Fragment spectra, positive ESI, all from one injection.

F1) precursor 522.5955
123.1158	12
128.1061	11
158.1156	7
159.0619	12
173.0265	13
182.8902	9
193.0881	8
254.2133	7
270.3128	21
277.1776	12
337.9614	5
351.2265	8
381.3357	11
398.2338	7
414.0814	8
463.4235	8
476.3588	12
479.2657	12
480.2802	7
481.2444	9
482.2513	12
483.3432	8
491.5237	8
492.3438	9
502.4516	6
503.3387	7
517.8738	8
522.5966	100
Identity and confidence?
Tentative composition C36H76N+. A better scan would help confirm this. Retention time: 9.2 min.

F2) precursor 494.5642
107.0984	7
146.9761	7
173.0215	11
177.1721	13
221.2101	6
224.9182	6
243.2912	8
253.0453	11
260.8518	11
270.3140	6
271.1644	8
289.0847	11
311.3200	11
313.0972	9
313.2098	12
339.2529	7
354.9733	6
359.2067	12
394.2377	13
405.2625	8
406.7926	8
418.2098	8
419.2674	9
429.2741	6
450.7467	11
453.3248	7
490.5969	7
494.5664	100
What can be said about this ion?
Tentative composition C34H72N+. A better scan would help confirm this. Some main peaks are unassigned, so the spectrum may be mixed. Retention time: 9.3 min.

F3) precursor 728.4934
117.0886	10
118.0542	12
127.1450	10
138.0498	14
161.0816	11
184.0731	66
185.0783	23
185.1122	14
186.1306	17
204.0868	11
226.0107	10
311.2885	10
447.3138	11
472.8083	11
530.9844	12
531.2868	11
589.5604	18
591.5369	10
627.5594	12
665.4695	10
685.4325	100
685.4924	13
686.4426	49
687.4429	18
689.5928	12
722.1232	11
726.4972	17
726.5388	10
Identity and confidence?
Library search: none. No formula scored well. Precursor loses C3H6 to 686.4426. Retention time: 9.5 min.

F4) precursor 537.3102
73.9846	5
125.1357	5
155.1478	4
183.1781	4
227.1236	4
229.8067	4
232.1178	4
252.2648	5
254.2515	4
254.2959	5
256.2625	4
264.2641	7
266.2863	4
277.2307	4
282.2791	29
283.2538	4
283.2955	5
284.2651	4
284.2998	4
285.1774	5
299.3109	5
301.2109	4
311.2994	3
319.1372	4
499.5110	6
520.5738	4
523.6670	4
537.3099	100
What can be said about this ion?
Tentative composition C31H47NaO4P+. Another ion of the same compound would help confirm this. Retention time: 9.5 min.

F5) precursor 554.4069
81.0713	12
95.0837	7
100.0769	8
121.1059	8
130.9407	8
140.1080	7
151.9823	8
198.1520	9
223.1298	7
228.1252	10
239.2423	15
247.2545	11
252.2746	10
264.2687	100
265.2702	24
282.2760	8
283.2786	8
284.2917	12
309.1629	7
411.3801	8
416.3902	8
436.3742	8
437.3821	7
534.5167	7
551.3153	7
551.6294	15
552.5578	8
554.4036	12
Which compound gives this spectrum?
Peaks explained: 411.3801 C26H51O3+, 264.2687 C18H34N+. Tentative composition C31H56NO7+. Retention time: 9.6 min.

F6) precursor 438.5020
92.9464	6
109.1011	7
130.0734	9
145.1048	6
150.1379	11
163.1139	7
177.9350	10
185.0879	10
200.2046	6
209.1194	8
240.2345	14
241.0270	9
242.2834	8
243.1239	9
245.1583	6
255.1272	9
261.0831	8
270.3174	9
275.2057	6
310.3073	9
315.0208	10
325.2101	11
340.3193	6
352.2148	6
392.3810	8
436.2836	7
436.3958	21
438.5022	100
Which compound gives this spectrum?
Tentative composition C30H64N+. A better scan would help confirm this. Retention time: 9.7 min.

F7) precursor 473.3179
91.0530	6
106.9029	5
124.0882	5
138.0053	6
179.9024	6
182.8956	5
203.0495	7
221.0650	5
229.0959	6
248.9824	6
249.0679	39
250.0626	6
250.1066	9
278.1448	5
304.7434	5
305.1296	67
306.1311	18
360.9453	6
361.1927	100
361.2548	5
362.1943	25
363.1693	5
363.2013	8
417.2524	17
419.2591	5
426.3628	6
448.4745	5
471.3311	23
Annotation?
Fragments: 417.2524 C25H38O3P+, 361.1927 C21H30O3P+, 305.1296 C17H22O3P+, 91.0530 C7H7+. Likely formula C29H45O3P ([M+H]+, ion C29H46O3P+). Retention time: 9.8 min.
Structure candidates for C29H45O3P [M+H]+, most likely first: CC(C)(C)c1ccc(OP(C)(=O)Oc2ccc(C(C)(C)C)cc2C(C)(C)C)c(C(C)(C)C)c1 (0.25); bis(2,4-ditert-butylphenyl) methyl phosphite, COP(Oc1ccc(C(C)(C)C)cc1C(C)(C)C)Oc1ccc(C(C)(C)C)cc1C(C)(C)C (0.14); Cc1cc(C(C)(C)C)c(OP(O)Oc2ccc(C(C)(C)C)cc2C(C)(C)C)c(C(C)(C)C)c1 (0.11); none of these (0.50)

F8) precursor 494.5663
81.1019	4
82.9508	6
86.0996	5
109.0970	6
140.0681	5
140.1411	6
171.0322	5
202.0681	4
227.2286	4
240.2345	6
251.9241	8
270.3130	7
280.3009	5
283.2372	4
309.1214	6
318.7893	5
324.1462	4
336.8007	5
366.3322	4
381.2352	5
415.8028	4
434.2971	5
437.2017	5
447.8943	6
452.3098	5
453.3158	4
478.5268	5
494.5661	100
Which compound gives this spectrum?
Tentative composition C34H72N+. Retention time: 9.9 min.

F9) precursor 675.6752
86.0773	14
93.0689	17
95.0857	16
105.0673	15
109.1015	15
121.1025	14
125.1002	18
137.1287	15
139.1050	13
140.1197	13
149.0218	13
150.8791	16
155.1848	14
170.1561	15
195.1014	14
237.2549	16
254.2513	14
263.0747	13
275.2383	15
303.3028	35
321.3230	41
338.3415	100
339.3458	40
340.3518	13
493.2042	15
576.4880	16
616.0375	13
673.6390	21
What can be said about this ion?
The ion is C44H87N2O2+. A better scan would help confirm this. Some main peaks are unassigned, so the spectrum may be mixed. Retention time: 9.9 min.

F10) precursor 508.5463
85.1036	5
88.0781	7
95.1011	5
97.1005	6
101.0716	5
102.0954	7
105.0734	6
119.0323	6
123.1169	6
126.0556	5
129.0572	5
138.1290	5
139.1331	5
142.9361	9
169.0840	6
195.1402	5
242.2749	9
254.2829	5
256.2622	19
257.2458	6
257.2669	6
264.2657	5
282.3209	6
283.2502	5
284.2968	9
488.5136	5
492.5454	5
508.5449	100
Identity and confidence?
Main product ions: 284.2968 C18H38NO+, 256.2622 C16H34NO+, 123.1169 C9H15+, 97.1005 C7H13+. Tentative composition C34H70NO+. Retention time: 10.0 min.

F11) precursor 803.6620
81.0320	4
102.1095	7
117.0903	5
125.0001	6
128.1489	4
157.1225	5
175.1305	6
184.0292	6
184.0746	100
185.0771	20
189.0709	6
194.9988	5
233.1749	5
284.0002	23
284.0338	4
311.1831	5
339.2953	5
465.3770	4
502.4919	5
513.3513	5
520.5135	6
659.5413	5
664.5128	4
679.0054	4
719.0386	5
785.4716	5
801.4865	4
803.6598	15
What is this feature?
Assigned ions: 189.0709 C15H9+, 125.0001 C2H6O4P+. Tentative composition C45H92N2O7P+. Retention time: 10.1 min.

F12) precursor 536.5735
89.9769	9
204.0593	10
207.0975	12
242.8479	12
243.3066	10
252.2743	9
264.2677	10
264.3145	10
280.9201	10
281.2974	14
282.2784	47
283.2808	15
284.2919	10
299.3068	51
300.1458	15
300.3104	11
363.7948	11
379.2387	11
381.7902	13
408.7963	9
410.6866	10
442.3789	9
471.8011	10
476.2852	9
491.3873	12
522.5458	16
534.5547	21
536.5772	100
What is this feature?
Tentative composition C36H74NO+. A better scan would help confirm this. Some main peaks are unassigned, so the spectrum may be mixed. Retention time: 10.1 min.

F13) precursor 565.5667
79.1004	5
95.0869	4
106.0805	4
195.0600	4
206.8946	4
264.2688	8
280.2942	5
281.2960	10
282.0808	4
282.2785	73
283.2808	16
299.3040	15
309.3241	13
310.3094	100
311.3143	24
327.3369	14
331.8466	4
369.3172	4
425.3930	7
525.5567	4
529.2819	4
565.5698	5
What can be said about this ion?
Fragments: 310.3094 C20H40NO+, 282.2785 C18H36NO+. [M+H]+ of C36H72N2O2; probably N-[2-(hexadecanoylamino)ethyl]octadecanamide, CCCCCCCCCCCCCCCCCC(=O)NCCNC(=O)CCCCCCCCCCCCCCC or a near isomer. Class: Fatty Acyls. Retention time: 10.1 min.
Structure candidates for C36H72N2O2 [M+H]+, most likely first: N-[2-(hexadecanoylamino)ethyl]octadecanamide, CCCCCCCCCCCCCCCCCC(=O)NCCNC(=O)CCCCCCCCCCCCCCC (0.75); none of these (0.25)

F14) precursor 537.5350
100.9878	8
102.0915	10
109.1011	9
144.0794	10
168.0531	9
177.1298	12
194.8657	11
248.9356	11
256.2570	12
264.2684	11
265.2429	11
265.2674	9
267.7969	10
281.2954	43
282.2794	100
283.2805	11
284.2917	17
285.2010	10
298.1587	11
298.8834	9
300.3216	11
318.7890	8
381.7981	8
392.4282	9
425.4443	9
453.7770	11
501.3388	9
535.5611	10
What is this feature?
Assigned ions: 425.4443 C27H57N2O+, 282.2794 C18H36NO+, 281.2954 C18H37N2+, 264.2684 C18H34N+, 109.1011 C8H13+, 102.0915 C5H12NO+. Tentative composition C34H69N2O2+. Retention time: 10.1 min.
Structure candidates for C34H68N2O2 [M+H]+, most likely first: N-[2-(hexadecanoylamino)ethyl]hexadecanamide, CCCCCCCCCCCCCCCC(=O)NCCNC(=O)CCCCCCCCCCCCCCC (0.20); 2-hexyl-N-[2-(2-hexyldecanoylamino)ethyl]decanamide, CCCCCCCCC(CCCCCC)C(=O)NCCNC(=O)C(CCCCCC)CCCCCCCC (0.05); none of these (0.75)

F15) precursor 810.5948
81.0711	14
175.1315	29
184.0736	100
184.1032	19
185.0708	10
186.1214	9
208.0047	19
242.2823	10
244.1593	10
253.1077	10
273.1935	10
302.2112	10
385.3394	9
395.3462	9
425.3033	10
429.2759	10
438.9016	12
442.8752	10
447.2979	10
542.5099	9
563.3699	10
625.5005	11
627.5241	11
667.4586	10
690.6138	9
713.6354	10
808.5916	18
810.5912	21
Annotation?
A weak lead: PC 38:4, C46H84NO8P, [M+H]+. A better scan would help confirm this. Retention time: 10.2 min.

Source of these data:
Study organism: Homo sapiens
MS platform: maXis
Preparation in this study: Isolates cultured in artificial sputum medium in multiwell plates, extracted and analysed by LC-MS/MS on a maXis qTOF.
Material: culture
Medium: artificial sputum medium
Project: CF Strains ASM Media
Keywords: Cystic Fibrosis, isolates, pathogen
Accession: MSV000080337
